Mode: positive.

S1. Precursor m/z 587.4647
587.4645, 9999 = C35H64NaO5+ precursor
333.2400, 3091 = C19H34NaO3+
305.2086, 870 = C17H30NaO3+
214.9621, 426
214.9488, 826
Identity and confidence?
Best ion formula, uncertain: C35H64NaO5+. RT = 12.4 min

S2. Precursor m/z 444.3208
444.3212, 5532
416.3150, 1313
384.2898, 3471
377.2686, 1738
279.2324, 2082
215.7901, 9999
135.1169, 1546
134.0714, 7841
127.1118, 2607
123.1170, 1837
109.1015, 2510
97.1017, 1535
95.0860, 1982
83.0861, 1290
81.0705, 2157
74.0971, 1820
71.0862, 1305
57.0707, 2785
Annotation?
Low-mass fragments fit 135.1169 C10H15+, 134.0714 C7H8N3+, 127.1118 C8H15O+, 123.1170 C9H15+, 109.1015 C8H13+, 97.1017 C7H13+, 95.0860 C7H11+, 83.0861 C6H11+, 81.0705 C6H9+, 74.0971 C4H12N+, 71.0862 C5H11+. No formula scored well. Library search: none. RT = 11.0 min

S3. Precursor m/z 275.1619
275.1623, 9999 = C15H24NaO3+ precursor
257.1901, 474
257.1537, 524
243.1382, 934
243.1019, 428
229.1580, 374
215.1431, 907 = C15H19O+
215.1069, 854
201.1274, 554 = C14H17O+
201.0910, 576
197.1325, 462 = C15H17+
187.1121, 397 = C13H15O+
173.1328, 394 = C13H17+
173.0963, 436 = C12H13O+
147.1167, 400 = C11H15+
133.1015, 426 = C10H13+
119.0858, 460 = C9H11+
81.0706, 375 = C6H9+
Identity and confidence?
The ion is C15H24NaO3+. Another ion of the same compound would help confirm this. RT = 9.2 min

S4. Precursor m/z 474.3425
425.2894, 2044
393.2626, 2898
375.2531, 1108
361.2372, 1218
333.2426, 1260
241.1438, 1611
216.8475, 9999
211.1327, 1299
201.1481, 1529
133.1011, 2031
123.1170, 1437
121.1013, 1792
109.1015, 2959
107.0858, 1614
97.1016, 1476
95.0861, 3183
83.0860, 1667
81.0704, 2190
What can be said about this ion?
Low-mass fragments fit 133.1011 C10H13+, 123.1170 C9H15+, 121.1013 C9H13+, 109.1015 C8H13+, 107.0858 C8H11+, 97.1016 C7H13+, 95.0861 C7H11+, 83.0860 C6H11+, 81.0704 C6H9+. No formula scored well. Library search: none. RT = 10.7 min

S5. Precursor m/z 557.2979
331.2843, 558 = C19H39O4+
313.2737, 9999 = C19H37O3+
257.2477, 649 = C16H33O2+
239.2370, 3352 = C16H31O+
217.1271, 2517 = C11H21O2S+
137.1324, 452 = C10H17+
123.1169, 618 = C9H15+
109.1017, 1473 = C8H13+
97.1016, 603 = C7H13+
95.0861, 2032 = C7H11+
85.1018, 1667 = C6H13+
83.0862, 1297 = C6H11+
81.0705, 1076 = C6H9+
71.0862, 1913 = C5H11+
69.0705, 484 = C5H9+
67.0549, 464 = C5H7+
57.0707, 1988 = C4H9+
Identity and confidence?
Probably SQMG 16:0, C25H48O11S, as [M+H]+. RT = 7.8 min

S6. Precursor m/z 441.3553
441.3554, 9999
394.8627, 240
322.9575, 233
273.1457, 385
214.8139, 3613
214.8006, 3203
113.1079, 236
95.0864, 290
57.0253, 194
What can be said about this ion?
The ion is C24H50NaO5+. Another ion of the same compound would help confirm this. RT = 12.2 min

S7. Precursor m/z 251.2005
251.2006, 3198 = C16H27O2+ precursor
219.1745, 2275 = C15H23O+
201.1639, 5454 = C15H21+
173.1326, 1143 = C13H17+
145.1013, 1618
137.0962, 1752 = C9H13O+
135.1170, 4355 = C10H15+
133.1013, 1352 = C10H13+
131.0857, 1148 = C10H11+
123.1171, 1871 = C9H15+
121.1015, 3562 = C9H13+
119.0858, 2031 = C9H11+
109.1016, 5122 = C8H13+
107.0859, 1618 = C8H11+
95.0861, 9999 = C7H11+
93.0704, 1821 = C7H9+
81.0705, 8373 = C6H9+
67.0550, 9599 = C5H7+
What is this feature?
Tentatively the lipid FA 15:3 methyl ester (C16H26O2, [M+H]+). RT = 9.9 min

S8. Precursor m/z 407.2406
407.2402, 9999 = C21H36NaO6+ precursor
389.2312, 172 = C21H34NaO5+
375.2162, 354 = C20H32NaO5+
375.1788, 244
357.2058, 251
347.1838, 168 = C18H28NaO5+
315.1592, 177
297.1852, 188 = C20H25O2+
255.1384, 187
216.2052, 453
216.1918, 1131
159.1167, 183 = C12H15+
133.1011, 179 = C10H13+
121.1014, 178 = C9H13+
119.0857, 200 = C9H11+
109.1016, 265 = C8H13+
107.0857, 262 = C8H11+
81.0704, 200 = C6H9+
Annotation?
Likely formula C21H36O6 ([M+Na]+, ion C21H36NaO6+). Another ion of the same compound would help confirm this. RT = 9.7 min

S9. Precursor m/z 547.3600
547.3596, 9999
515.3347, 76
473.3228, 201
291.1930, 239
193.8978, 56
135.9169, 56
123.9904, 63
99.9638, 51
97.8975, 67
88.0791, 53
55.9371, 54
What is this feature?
Best ion formula, uncertain: C27H56KO8+. Another ion of the same compound would help confirm this. RT = 12.3 min

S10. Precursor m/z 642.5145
642.5206, 964 = C33H72NO10+ precursor
516.9261, 776
496.3864, 787 = C25H54NO8+
415.2556, 1175 = C18H39O10+
343.3219, 1423 = C21H43O3+
177.1123, 2081 = C8H17O4+
133.0859, 5317 = C6H13O3+
112.8745, 795
109.1015, 1025 = C8H13+
100.1124, 1847
95.0860, 883 = C7H11+
89.0603, 9999 = C4H9O2+
85.1017, 2323 = C6H13+
74.0970, 983
71.0862, 2597 = C5H11+
57.0706, 2157 = C4H9+
What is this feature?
[M+NH4]+ of C33H68O10; a weak lead is CCCCCCCCCCCCCCCOCCOCCOCCOCCOCCOCCOCCOCCOCCO or something close to it. Class: Organooxygen compounds. RT = 11.8 min.
Chance of each structure for C33H68O10 [M+NH4]+: CCCCCCCCCCCCCCCOCCOCCOCCOCCOCCOCCOCCOCCOCCO: 56%; not listed: 44%

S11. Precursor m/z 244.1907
244.1909, 1985 = C13H26NO3+ precursor
226.1799, 2817 = C13H24NO2+
214.7589, 9999
198.1853, 1074 = C12H24NO+
181.1587, 5532 = C12H21O+
163.1481, 6567 = C12H19+
138.0914, 1379
121.1014, 2020 = C9H13+
107.0859, 1655 = C8H11+
107.0495, 1980 = C7H7O+
97.1016, 3481 = C7H13+
97.0653, 761 = C6H9O+
95.0860, 2015 = C7H11+
93.0702, 1066 = C7H9+
83.0861, 3806 = C6H11+
81.0705, 3662 = C6H9+
69.0706, 1654 = C5H9+
55.0550, 1160 = C4H7+
Which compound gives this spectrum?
Likely formula C13H25NO3 ([M+H]+, ion C13H26NO3+). Class: Fatty Acyls. RT = 11.7 min.
Chance of each structure for C13H25NO3 [M+H]+: 13-amino-13-oxotridecanoic acid, NC(=O)CCCCCCCCCCCC(=O)O (in silico): 13%; not listed: 87%

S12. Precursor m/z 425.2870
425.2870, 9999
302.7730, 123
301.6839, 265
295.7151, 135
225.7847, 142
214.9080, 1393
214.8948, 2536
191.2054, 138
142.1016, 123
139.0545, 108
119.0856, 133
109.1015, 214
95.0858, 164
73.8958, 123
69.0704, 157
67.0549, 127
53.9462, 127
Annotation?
The ion is C22H42NaO6+. A better scan would help confirm this. RT = 12.0 min

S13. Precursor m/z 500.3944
482.4568, 2629
482.3842, 6347 = C28H52NO5+
433.3317, 1600 = C27H45O4+
313.2742, 2368 = C19H37O3+
244.1548, 1256 = C12H22NO4+
217.0968, 9999
170.1176, 8969 = C9H16NO2+
153.0912, 1627 = C9H13O2+
135.0803, 1276 = C9H11O+
125.0961, 2215 = C8H13O+
109.1016, 1161 = C8H13+
107.0858, 2102 = C8H11+
97.1016, 2210 = C7H13+
95.0860, 2008 = C7H11+
81.0704, 1565 = C6H9+
74.0971, 4489 = C4H12N+
69.0705, 1496 = C5H9+
57.0706, 1889 = C4H9+
What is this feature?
Likely formula C28H53NO6 ([M+H]+, ion C28H54NO6+). RT = 11.5 min

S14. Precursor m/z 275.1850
257.1527, 4560
247.1329, 3602
243.1375, 3725
243.1013, 6018
229.1225, 4285
225.1483, 4343 = C13H21O3+
220.9476, 3667
215.1429, 5941
215.1069, 9999
201.1276, 4194
201.0907, 3913
193.1225, 9385 = C12H17O2+
187.1119, 4899 = C13H15O+
175.1118, 4586 = C12H15O+
165.1276, 3835 = C11H17O+
157.1014, 4181 = C12H13+
147.1168, 9980 = C11H15+
133.1014, 4194 = C10H13+
Annotation?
Likely formula C14H26O5 ([M+H]+, ion C14H27O5+). RT = 8.4 min

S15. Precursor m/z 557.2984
331.2843, 662 = C19H39O4+
313.2737, 9999 = C19H37O3+
257.2474, 604 = C16H33O2+
239.2369, 3261 = C16H31O+
214.7940, 3017
214.7811, 799
123.1169, 721 = C9H15+
109.1015, 1350 = C8H13+
97.1017, 590 = C7H13+
95.0860, 2096 = C7H11+
85.1018, 1518 = C6H13+
83.0861, 1450 = C6H11+
81.0705, 1185 = C6H9+
71.0862, 2345 = C5H11+
69.0706, 490 = C5H9+
67.0550, 601 = C5H7+
57.0707, 2176 = C4H9+
Identity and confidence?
Probably SQMG 16:0, C25H48O11S, as [M+H]+. RT = 8.5 min

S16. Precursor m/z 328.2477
328.2485, 8710 = C18H34NO4+ precursor
311.2218, 4100 = C18H31O4+
287.1624, 5784
279.1951, 4556
278.1834, 4107
268.1421, 3804
251.2018, 3755 = C16H27O2+
176.1285, 3505 = C8H18NO3+
158.1179, 9999 = C8H16NO2+
133.1012, 3443 = C10H13+
121.1014, 3725 = C9H13+
109.1019, 3512 = C8H13+
107.0859, 6244 = C8H11+
95.0860, 4318 = C7H11+
85.0655, 3446 = C5H9O+
83.0862, 3811 = C6H11+
81.0705, 4473 = C6H9+
57.0707, 4512 = C4H9+
Annotation?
Best ion formula, uncertain: C18H34NO4+. RT = 9.7 min

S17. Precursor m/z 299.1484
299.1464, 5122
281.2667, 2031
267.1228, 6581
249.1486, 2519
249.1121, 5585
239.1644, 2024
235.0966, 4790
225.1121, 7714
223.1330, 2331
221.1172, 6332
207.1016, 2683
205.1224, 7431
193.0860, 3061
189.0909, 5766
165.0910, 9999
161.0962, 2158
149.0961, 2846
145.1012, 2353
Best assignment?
Mass differences fit CH4O to 267.1228. Ranked ion formulas (unconfirmed): C15H23O6+ 0.84. The first would be C15H22O6 as [M+H]+. If C15H23O6+: main product ions: 267.1228 C14H19O5+, 249.1121 C14H17O4+, 235.0966 C13H15O4+, 225.1121 C12H17O4+, 223.1330 C13H19O3+, 221.1172 C13H17O3+, 207.1016 C12H15O3+, 205.1224 C13H17O2+, 193.0860 C11H13O3+, 189.0909 C12H13O2+, 165.0910 C10H13O2+, 161.0962 C11H13O+, 149.0961 C10H13O+, 145.1012 C11H13+. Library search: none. RT = 8.1 min

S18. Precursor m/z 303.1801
285.1850, 4968
285.1482, 8416
271.1324, 5763
261.1488, 4433
257.1534, 6060
243.1591, 5007 = C13H23O4+
243.1382, 9999
243.1021, 6535
239.1275, 8653 = C13H19O4+
229.1222, 5435
225.1119, 5534 = C12H17O4+
211.1329, 6235 = C12H19O3+
207.1017, 7002 = C12H15O3+
203.1278, 7181 = C10H19O4+
179.1063, 6080
161.0963, 4837 = C11H13O+
133.1013, 6971 = C10H13+
125.0964, 4445 = C8H13O+
Best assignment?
Best ion formula, uncertain: C15H27O6+. RT = 8.4 min

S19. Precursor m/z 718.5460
528.4987, 3899 = C32H66NO4+
510.4881, 9999 = C32H64NO3+
492.4775, 807 = C32H62NO2+
284.2946, 2344 = C18H38NO+
266.2842, 1942 = C18H36N+
244.2271, 984 = C14H30NO2+
95.0860, 576 = C7H11+
81.0705, 443 = C6H9+
60.0452, 745 = C2H6NO+
What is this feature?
Likely formula C39H75NO10 ([M+H]+, ion C39H76NO10+). Class: Sphingolipids. RT = 10.5 min.
Chance of each structure for C39H75NO10 [M+H]+: CCCCCCCCCCCCCCCC(O)C(COC1OC(C(=O)OC)C(O)C(O)C1O)NC(=O)C(O)CCCCCCCCCCCC: 16%; not listed: 84%

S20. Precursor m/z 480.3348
480.3381, 3042 = C24H50NO6S+ precursor
431.2828, 8593 = C23H43O5S+
299.2578, 5932 = C18H35O3+
295.2631, 5248 = C19H35O2+
263.2368, 9999 = C18H31O+
245.2263, 9491 = C18H29+
221.0129, 2370
161.1324, 2464 = C12H17+
133.1015, 2946 = C10H13+
123.1172, 2946 = C9H15+
121.1013, 2649 = C9H13+
119.0163, 2412 = C4H7O2S+
109.1015, 3420 = C8H13+
97.1016, 4497 = C7H13+
95.0861, 5488 = C7H11+
83.0861, 4311 = C6H11+
81.0705, 5336 = C6H9+
69.0706, 3855 = C5H9+
What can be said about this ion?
Likely formula C24H46O6S ([M+NH4]+, ion C24H50NO6S+). RT = 11.3 min

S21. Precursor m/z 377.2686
377.2663, 4929 = C23H37O4+ precursor
345.2799, 1582
345.2423, 9999 = C22H33O3+
261.1852, 4838 = C17H25O2+
231.1591, 4895 = C12H23O4+
215.2422, 3034
215.2288, 9096
195.1228, 2259
191.1068, 3515 = C12H15O2+
153.1276, 2490 = C10H17O+
135.1171, 3342 = C10H15+
121.1015, 1323 = C9H13+
107.0859, 1485 = C8H11+
95.0861, 1739 = C7H11+
89.0602, 2085
81.0705, 1963 = C6H9+
69.0706, 1753 = C5H9+
57.0707, 1374 = C4H9+
What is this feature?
Likely formula C23H36O4 ([M+H]+, ion C23H37O4+). RT = 11.7 min

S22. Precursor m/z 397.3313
365.3043, 889
333.2790, 7856 = C22H37O2+
305.2837, 1736 = C21H37O+
287.2729, 901
215.0303, 9999
215.0172, 2795
149.1325, 924 = C11H17+
135.1168, 1268 = C10H15+
123.1171, 1456 = C9H15+
121.1014, 2099 = C9H13+
111.1171, 1310 = C8H15+
109.1015, 1396 = C8H13+
107.0859, 1048 = C8H11+
97.1018, 2027 = C7H13+
95.0859, 2268 = C7H11+
83.0862, 2025 = C6H11+
81.0705, 2580 = C6H9+
69.0706, 2047 = C5H9+
Identity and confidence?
Likely formula C24H44O4 ([M+H]+, ion C24H45O4+). Class: Fatty Acyls. RT = 11.7 min.
Chance of each structure for C24H44O4 [M+H]+: dimethyl (E)-docos-11-enedioate, COC(=O)CCCCCCCCCC=CCCCCCCCCCC(=O)OC: 44%; not listed: 56%

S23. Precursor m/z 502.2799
502.2825, 9999 = C28H40NO7+ precursor
470.2555, 867 = C27H36NO6+
403.2833, 464
215.2700, 958
165.0915, 557 = C10H13O2+
135.1171, 750 = C10H15+
123.1171, 487 = C9H15+
121.1017, 856 = C9H13+
121.0649, 481 = C8H9O+
109.1016, 1182 = C8H13+
109.0654, 475 = C7H9O+
95.0860, 1620 = C7H11+
89.0602, 471
83.0862, 880 = C6H11+
81.0706, 742 = C6H9+
73.0656, 911 = C4H9O+
71.0863, 590 = C5H11+
69.0706, 562 = C5H9+
Annotation?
Best ion formula, uncertain: C28H40NO7+. A better scan would help confirm this. RT = 10.7 min

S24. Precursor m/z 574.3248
331.2843, 2197 = C19H39O4+
313.2737, 9999 = C19H37O3+
257.2469, 468
239.2369, 2693 = C16H31O+
123.1170, 429 = C9H15+
109.1016, 933 = C8H13+
97.1018, 532 = C7H13+
95.0860, 1506 = C7H11+
85.1018, 1068 = C6H13+
83.0862, 746 = C6H11+
81.0705, 722 = C6H9+
71.0862, 1129 = C5H11+
69.0705, 439 = C5H9+
57.0707, 1196 = C4H9+
What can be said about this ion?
Tentatively the lipid SQMG 16:0 (C25H48O11S, [M+NH4]+). RT = 8.5 min

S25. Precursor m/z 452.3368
452.3377, 3820 = C26H46NO5+ precursor
434.3264, 2418 = C26H44NO4+
392.3156, 6489 = C24H42NO3+
308.2582, 3393 = C19H34NO2+
248.2374, 1311 = C17H30N+
239.1488, 9999
214.7917, 831
214.7785, 2355
198.1489, 2507 = C11H20NO2+
177.1122, 970
174.0762, 836 = C7H12NO4+
151.0965, 612 = C6H15O4+
138.1276, 785 = C9H16N+
133.0860, 6308
130.0863, 867 = C6H12NO2+
114.0552, 521 = C5H8NO2+
89.0602, 9189
57.0707, 653 = C4H9+
What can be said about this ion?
Best ion formula, uncertain: C26H46NO5+. RT = 11.3 min

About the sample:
Source given for the study: environmental samples
Extract: PPL solid-phase extraction
Method: laboratory 8
Material: algae extract 15% in marine DOM
Study: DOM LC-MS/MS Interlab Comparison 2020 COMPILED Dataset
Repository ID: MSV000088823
